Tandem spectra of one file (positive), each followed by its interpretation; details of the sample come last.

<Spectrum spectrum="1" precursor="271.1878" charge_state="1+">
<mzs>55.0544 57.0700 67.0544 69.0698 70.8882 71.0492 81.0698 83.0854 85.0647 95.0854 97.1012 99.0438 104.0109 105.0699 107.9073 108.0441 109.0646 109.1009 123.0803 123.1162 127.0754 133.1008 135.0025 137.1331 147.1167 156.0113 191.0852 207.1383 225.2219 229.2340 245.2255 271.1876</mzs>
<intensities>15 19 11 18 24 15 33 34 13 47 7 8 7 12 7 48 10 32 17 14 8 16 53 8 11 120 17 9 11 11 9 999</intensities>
<ion>"C4H7+" "C4H9+" "C5H7+" "C5H9+" "" "C4H7O+" "C6H9+" "C6H11+" "C5H9O+" "C7H11+" "C7H13+" "C5H7O2+" "" "C8H9+" "" "" "C7H9O+" "C8H13+" "C8H11O+" "C9H15+" "C7H11O2+" "C10H13+" "" "C10H17+" "C11H15+" "" "" "" "" "" "" "C13H28NaO4+ (precursor)"</ion>
</Spectrum>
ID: Likely formula C13H28O4 ([M+Na]+, ion C13H28NaO4+). Class: Organooxygen compounds. This ion alone may not settle the call. RT = 4.8 min

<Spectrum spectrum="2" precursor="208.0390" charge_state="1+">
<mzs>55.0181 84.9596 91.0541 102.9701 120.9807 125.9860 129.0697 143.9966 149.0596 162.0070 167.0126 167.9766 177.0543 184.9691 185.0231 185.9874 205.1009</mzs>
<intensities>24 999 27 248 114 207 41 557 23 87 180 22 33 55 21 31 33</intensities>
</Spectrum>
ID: Likely calcium adduct ion: CaC7H10N3O2+. RT = 4.6 min

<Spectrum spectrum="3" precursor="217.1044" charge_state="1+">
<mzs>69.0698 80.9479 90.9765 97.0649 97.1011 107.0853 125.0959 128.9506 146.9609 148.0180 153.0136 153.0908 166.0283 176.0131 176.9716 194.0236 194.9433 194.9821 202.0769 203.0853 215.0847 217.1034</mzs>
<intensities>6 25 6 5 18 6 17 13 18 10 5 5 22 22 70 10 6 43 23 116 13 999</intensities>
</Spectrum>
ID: Best ion formula, uncertain: C8H18NaO5+. This scan alone may not settle the call. RT = 4.7 min

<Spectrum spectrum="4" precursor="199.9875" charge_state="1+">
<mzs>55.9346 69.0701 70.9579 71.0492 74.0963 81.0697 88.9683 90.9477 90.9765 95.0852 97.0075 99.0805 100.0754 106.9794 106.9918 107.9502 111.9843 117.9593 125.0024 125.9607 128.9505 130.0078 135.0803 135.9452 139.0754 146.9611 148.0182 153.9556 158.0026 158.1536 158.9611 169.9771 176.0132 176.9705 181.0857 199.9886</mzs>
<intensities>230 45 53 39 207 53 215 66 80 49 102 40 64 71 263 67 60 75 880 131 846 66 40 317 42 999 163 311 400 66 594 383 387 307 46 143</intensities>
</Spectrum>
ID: Likely iron adduct ion: FeC5H8N2O3+. RT = 4.6 min

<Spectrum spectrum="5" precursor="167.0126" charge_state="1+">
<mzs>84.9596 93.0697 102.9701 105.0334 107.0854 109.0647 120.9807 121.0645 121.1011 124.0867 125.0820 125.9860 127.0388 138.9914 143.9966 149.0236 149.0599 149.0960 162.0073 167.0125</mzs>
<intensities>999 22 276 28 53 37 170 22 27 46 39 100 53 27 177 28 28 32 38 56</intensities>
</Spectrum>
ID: Reads as inorganic or metal-containing ion. RT = 4.7 min

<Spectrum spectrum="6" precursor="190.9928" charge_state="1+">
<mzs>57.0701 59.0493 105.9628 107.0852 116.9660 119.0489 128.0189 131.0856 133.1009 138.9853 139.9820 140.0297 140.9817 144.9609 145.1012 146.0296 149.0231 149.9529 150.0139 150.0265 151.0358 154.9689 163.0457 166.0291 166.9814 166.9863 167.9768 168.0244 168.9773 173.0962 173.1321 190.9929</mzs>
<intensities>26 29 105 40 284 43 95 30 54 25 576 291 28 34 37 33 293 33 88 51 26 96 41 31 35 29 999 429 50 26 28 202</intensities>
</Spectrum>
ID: Reads as inorganic or metal-containing ion. RT = 4.7 min

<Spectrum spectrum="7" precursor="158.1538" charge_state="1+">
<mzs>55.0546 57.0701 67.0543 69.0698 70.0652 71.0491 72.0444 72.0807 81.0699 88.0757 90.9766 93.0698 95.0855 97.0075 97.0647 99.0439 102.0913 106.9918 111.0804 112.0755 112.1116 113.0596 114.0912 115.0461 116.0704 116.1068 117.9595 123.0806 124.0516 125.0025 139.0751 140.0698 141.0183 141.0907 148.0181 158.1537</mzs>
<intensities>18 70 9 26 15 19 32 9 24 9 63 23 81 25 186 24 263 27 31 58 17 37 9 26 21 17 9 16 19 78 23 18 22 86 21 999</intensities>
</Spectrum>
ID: Likely formula C9H19NO ([M+H]+, ion C9H20NO+). RT = 4.8 min

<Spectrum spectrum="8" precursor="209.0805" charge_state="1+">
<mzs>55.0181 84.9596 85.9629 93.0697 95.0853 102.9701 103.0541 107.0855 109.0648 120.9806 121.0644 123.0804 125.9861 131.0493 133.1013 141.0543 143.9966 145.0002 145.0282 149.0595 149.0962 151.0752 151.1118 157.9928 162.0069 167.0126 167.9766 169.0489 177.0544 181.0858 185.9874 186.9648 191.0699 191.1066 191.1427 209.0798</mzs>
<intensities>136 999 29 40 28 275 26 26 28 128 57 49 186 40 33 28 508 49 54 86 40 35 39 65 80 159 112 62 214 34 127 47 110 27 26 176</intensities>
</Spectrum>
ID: Ion formula C11H13O4+; adduct and structure open. This scan alone may not settle the call. Some main peaks are unassigned, so the spectrum may be mixed. RT = 4.7 min

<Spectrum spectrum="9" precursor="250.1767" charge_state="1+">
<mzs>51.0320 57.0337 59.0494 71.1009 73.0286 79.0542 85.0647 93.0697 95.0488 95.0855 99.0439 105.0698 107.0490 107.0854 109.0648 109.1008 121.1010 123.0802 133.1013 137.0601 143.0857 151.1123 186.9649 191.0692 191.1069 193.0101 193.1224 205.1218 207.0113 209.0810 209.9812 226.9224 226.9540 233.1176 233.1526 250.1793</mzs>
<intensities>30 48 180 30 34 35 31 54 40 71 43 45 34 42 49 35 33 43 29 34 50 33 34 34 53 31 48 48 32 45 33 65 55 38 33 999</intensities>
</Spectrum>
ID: By mass alone: 109.1008 C8H13+, 99.0439 C5H7O2+, 95.0855 C7H11+, 85.0647 C5H9O+, 73.0286 C3H5O2+, 59.0494 C3H7O+, 57.0337 C3H5O+. Formula: undetermined. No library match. RT = 4.7 min

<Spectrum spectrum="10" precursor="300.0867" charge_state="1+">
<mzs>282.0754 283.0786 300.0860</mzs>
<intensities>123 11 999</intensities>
<ion>"C16H12NO4+ (loss of H2O)" "" "C16H14NO5+ (precursor)"</ion>
</Spectrum>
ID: Best ion formula, uncertain: C16H14NO5+. RT = 4.6 min

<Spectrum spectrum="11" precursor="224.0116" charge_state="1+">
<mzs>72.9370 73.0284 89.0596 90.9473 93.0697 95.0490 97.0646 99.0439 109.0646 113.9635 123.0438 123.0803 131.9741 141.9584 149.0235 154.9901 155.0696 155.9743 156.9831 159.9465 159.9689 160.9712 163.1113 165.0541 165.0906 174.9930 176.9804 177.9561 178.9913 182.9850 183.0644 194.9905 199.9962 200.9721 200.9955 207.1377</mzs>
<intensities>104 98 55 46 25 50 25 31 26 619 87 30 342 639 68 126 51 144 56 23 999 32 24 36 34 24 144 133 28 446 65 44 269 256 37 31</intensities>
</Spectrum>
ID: Likely iron adduct ion: FeC7H10N3O2+. RT = 4.7 min

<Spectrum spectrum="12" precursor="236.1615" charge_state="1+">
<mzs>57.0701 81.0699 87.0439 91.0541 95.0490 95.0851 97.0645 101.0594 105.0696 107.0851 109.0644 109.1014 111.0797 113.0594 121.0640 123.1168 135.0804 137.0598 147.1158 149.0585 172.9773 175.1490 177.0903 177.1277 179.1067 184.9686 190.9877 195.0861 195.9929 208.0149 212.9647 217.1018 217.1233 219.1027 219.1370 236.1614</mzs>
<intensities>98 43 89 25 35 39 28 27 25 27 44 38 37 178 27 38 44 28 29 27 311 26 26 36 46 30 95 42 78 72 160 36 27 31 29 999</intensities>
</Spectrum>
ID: Ion formula C12H23NNaO2+; adduct and structure open. This ion alone may not settle the call. RT = 4.7 min

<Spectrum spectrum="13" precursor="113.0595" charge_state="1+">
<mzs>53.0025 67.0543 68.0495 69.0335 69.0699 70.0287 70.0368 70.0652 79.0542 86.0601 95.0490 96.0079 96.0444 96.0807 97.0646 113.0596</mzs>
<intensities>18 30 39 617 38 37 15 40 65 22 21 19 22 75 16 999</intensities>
<ion>"" "C5H7+ (loss of CH2O2)" "" "C4H5O+ (loss of C2H4O)" "C5H9+ (loss of CO2)" "" "" "" "" "" "" "" "" "" "" "C6H9O2+ (precursor)"</ion>
</Spectrum>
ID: [M+H-H2O]+ of C6H10O3; best candidate, uncertain: (Hydroxyethyl)methacrylate, C=C(C)C(=O)OCCO. RT = 4.6 min.
Structure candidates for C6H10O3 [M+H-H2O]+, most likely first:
(Hydroxyethyl)methacrylate, C=C(C)C(=O)OCCO 67%
something else 33%

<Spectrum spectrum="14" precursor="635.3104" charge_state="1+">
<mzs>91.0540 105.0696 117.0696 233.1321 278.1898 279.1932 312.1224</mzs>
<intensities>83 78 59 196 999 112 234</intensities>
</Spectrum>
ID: By mass alone: 117.0696 C9H9+, 105.0696 C8H9+, 91.0540 C7H7+. Formula: undetermined. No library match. RT = 4.6 min

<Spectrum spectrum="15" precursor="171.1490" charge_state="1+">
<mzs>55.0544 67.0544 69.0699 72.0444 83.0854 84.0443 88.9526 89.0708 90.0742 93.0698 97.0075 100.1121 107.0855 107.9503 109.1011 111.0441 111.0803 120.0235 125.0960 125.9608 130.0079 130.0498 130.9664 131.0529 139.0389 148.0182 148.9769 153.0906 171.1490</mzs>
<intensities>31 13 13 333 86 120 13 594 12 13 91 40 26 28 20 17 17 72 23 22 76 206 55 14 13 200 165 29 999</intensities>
<ion>"C4H7+" "" "" "C3H6NO+ (loss of C6H13N)" "C6H11+ (loss of C3H8N2O)" "C4H6NO+ (loss of C5H13N)" "" "C3H9N2O+ (loss of C6H10)" "" "" "" "C6H14N+ (loss of C3H5NO)" "C8H11+ (loss of CH8N2O)" "" "" "" "" "" "" "" "" "" "" "" "" "" "" "" "C9H19N2O+ (precursor)"</ion>
</Spectrum>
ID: Likely formula C9H18N2O ([M+H]+, ion C9H19N2O+). RT = 4.8 min.
Structure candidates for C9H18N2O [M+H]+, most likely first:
3-Cyclohexyl-1,1-dimethylurea, CN(C)C(=O)NC1CCCCC1 14%
something else 86%

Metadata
Mass spectrometer: Q Exactive
Study design: Surfaces in office, research and teaching buildings were swabbed to profile the chemical makeup of the built environment. The design compares building types and surface materials, with blanks, pooled QC and standards as controls.
Method: C18 positive ESI Q Exactive Plus
Run type: standard
Data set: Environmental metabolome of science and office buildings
